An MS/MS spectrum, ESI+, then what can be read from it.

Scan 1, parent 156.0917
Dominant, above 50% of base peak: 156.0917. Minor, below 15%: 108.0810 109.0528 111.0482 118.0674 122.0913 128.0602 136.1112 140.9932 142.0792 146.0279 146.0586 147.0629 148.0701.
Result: Mass differences fit C2H4 to 128.0602. It comes off at 1.8 min.

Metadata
Organism: Homo sapiens
Mass spectrometer: maXis
Run details: material: feces
Data set: Danone fermentation study
